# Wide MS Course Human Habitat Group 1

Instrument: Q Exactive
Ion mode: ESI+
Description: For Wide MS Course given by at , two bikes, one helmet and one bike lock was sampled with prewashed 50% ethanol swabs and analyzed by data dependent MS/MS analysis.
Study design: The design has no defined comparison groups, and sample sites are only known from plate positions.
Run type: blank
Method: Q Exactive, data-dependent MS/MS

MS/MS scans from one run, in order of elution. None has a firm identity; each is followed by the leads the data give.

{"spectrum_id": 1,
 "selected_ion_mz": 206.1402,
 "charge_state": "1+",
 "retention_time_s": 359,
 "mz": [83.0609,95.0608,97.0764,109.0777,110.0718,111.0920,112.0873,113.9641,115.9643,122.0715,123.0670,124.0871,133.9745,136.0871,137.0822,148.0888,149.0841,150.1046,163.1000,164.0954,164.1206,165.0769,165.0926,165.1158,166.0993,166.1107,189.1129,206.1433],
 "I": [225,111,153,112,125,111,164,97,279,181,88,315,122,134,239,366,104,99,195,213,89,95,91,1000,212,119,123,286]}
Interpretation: Ion formula probably C10H16N5+. The call may need more than this one scan. Some main peaks are unassigned, so the spectrum may be mixed.

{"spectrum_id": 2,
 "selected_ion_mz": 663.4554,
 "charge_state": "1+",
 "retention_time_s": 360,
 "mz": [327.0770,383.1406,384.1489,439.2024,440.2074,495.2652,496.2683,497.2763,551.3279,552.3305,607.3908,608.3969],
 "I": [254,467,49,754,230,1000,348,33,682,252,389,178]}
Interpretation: Ion formula C42H64O4P+; adduct and structure open.

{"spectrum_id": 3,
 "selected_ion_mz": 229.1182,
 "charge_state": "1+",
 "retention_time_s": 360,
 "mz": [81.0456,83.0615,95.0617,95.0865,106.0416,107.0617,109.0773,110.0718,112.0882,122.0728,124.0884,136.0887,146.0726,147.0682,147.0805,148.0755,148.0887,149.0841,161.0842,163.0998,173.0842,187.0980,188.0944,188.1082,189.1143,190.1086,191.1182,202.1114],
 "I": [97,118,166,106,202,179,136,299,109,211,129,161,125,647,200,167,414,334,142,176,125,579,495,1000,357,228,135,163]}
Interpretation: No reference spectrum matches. Formula: undetermined. Mass differences fit C6H10O4 to 83.0615. By mass alone: 110.0718 C5H8N3+, 95.0865 C7H11+, 81.0456 C4H5N2+.

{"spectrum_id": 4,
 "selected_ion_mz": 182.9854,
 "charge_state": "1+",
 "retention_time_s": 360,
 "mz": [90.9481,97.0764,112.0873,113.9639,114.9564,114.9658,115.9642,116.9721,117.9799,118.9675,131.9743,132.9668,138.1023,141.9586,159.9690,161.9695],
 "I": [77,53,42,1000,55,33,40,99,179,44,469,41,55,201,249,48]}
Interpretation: Reads as inorganic or metal-containing ion. Confidence 0.80.

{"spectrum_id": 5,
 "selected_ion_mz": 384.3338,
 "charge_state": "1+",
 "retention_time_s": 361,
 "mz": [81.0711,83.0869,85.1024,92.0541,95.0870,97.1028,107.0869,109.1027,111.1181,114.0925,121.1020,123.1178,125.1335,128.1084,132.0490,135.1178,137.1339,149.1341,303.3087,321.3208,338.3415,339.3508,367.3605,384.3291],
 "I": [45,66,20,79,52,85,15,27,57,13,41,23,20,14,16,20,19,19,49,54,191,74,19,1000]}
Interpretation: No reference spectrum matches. Formula: undetermined. By mass alone: 135.1178 C10H15+, 125.1335 C9H17+, 123.1178 C9H15+, 121.1020 C9H13+.

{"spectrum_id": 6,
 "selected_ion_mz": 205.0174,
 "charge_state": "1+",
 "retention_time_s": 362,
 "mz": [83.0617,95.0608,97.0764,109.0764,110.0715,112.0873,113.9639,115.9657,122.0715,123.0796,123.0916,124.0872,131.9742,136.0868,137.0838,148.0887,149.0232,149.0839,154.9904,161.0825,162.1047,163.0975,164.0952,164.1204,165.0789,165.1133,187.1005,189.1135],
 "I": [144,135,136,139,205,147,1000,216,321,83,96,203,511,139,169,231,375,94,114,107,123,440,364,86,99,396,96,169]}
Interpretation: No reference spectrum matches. Formula: undetermined.

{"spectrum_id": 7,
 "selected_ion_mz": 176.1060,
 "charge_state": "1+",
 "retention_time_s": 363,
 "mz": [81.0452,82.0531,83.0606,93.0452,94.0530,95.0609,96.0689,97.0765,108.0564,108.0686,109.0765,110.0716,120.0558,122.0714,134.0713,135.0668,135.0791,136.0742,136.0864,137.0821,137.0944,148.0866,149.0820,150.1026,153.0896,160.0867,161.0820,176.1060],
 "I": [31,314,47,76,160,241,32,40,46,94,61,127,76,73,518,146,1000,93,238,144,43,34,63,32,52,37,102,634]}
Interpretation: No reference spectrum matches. Formula: undetermined. By mass alone: 135.0668 C6H7N4+, 134.0713 C7H8N3+, 122.0714 C6H8N3+, 120.0558 C6H6N3+, 110.0716 C5H8N3+, 109.0765 C6H9N2+.

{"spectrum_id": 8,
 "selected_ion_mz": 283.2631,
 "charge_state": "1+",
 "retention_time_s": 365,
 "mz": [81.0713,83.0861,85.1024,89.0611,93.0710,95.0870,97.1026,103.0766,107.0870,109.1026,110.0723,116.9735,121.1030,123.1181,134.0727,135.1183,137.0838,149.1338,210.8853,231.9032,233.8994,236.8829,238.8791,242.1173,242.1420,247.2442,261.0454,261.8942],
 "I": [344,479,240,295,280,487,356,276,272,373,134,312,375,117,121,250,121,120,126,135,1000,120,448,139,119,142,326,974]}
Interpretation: Ion formula C18H35O2+; adduct and structure open. A better scan would help confirm this. Some main peaks are unassigned, so the spectrum may be mixed.

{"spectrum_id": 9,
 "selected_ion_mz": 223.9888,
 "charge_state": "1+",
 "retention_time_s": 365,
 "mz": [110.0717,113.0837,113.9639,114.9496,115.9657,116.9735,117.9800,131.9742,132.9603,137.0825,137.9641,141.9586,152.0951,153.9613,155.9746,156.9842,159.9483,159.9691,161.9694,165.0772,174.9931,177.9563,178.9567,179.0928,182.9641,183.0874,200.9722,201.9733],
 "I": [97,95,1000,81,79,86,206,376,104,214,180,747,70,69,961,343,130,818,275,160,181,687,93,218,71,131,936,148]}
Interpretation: Reads as inorganic or metal-containing ion. Confidence 0.80.

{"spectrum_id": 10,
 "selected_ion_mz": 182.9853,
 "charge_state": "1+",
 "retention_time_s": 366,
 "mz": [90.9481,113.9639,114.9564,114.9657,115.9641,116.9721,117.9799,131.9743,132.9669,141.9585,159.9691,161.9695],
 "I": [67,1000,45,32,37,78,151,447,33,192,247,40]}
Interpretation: Reads as inorganic or metal-containing ion. Confidence 0.80.

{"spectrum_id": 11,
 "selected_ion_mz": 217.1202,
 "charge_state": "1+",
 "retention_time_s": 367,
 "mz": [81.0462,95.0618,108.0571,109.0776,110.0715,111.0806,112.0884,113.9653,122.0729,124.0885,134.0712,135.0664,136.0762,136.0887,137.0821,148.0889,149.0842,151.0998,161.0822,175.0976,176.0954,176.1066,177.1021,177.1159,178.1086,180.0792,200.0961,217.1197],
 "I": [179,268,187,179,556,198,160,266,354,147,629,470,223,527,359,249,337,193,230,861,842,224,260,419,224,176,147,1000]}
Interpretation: Ion formula probably C10H13N6+. A better scan would help confirm this.

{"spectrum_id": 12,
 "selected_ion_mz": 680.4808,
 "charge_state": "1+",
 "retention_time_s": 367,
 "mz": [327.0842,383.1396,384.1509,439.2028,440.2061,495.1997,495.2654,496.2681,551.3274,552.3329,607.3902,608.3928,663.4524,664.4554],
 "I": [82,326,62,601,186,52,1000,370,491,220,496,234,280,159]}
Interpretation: Ion formula probably C42H67NO4P+. A better scan would help confirm this.

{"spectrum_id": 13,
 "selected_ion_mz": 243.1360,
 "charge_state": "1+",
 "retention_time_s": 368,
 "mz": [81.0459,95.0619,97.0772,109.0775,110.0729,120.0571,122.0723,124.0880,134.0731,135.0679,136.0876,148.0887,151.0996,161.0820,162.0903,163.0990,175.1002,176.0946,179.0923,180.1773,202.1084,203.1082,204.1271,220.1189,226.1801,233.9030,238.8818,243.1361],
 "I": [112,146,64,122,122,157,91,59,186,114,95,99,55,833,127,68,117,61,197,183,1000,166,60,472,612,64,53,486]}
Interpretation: Ion formula C12H15N6+; adduct and structure open. Another ion of the same compound would help confirm this.

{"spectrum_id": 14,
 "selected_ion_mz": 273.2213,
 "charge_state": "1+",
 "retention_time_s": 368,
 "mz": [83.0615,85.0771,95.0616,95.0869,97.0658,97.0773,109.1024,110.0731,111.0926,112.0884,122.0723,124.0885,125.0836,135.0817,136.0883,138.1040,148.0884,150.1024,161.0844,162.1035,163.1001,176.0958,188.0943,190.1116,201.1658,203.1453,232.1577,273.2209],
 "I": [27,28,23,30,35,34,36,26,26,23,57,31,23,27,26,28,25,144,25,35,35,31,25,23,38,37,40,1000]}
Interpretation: Ion formula probably C19H29O+. A better scan would help confirm this.

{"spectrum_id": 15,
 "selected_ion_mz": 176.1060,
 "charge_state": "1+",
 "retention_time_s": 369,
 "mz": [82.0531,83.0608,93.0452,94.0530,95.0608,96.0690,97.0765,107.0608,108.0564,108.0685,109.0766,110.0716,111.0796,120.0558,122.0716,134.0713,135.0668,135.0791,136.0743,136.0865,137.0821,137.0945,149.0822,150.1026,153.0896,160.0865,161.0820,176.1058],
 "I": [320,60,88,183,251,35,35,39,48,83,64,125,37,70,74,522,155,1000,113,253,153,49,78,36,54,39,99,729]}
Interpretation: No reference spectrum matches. Formula: undetermined. By mass alone: 135.0668 C6H7N4+, 134.0713 C7H8N3+, 122.0716 C6H8N3+, 120.0558 C6H6N3+, 110.0716 C5H8N3+, 109.0766 C6H9N2+.

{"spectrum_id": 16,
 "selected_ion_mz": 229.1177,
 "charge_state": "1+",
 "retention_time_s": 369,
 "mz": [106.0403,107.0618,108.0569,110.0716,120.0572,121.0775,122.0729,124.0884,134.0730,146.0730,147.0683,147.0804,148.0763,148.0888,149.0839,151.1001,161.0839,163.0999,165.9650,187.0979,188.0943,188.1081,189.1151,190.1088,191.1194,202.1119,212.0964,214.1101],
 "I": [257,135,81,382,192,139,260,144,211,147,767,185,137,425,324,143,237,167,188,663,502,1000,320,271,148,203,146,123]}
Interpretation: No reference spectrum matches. Formula: undetermined. By mass alone: 110.0716 C5H8N3+, 106.0403 C5H4N3+.

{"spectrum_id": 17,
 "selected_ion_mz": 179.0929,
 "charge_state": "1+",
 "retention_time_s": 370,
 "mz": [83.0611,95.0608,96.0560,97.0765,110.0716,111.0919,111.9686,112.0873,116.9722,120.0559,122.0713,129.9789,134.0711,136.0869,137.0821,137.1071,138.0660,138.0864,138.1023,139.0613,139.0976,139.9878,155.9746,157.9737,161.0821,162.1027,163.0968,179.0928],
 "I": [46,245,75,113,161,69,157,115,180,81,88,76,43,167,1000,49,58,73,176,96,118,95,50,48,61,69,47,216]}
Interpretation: Ion C8H11N4O+, likely [M+H]+ of C8H10N4O; structure open. Confidence 0.83.
Annotated peaks: 179.0928 C8H11N4O+ precursor; 161.0821 C8H9N4+ loss of H2O; 139.0613 C5H7N4O+ loss of C3H4; 138.0660 C6H8N3O+ loss of C2H3N; 137.0821 C6H9N4+ loss of C2H2O; 136.0869 C7H10N3+ loss of HNCO; 134.0711 C7H8N3+ loss of CH3NO; 122.0713 C6H8N3+ loss of C2H3NO; 120.0559 C6H6N3+ loss of C2H5NO; 112.0873 C5H10N3+ loss of C3HNO; 111.0919 C6H11N2+ loss of C2N2O; 110.0716 C5H8N3+ loss of C3H3NO; 97.0765 C5H9N2+ loss of C3H2N2O; 96.0560 C4H6N3+ loss of C4H5NO; 95.0608 C5H7N2+ loss of C3H4N2O; 83.0611 C4H7N2+ loss of C4H4N2O

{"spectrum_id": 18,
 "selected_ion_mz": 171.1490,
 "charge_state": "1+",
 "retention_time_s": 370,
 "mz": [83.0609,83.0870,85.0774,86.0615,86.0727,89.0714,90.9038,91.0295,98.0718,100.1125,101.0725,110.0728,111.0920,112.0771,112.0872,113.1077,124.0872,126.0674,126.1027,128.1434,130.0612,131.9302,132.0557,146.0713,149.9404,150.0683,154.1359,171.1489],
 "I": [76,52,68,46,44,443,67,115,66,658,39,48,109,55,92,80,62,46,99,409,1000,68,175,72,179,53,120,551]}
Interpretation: Ion formula probably C9H19N2O+. Confidence 0.64.
Annotated peaks: 171.1489 C9H19N2O+ precursor; 128.1434 C8H18N+ loss of HNCO; 113.1077 C6H13N2+ loss of C3H6O; 112.0771 C6H10NO+ loss of C3H9N; 111.0920 C6H11N2+ loss of C3H8O; 100.1125 C6H14N+ loss of C3H5NO; 89.0714 C3H9N2O+ loss of C6H10; 83.0609 C4H7N2+ loss of C5H12O

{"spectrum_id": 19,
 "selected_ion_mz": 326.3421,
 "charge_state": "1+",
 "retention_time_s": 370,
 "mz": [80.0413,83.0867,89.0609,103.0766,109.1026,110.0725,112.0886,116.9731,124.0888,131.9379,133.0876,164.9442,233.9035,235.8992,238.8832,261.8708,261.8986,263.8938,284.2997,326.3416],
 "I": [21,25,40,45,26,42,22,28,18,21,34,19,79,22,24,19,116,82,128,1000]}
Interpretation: Ion formula probably C21H44NO+.
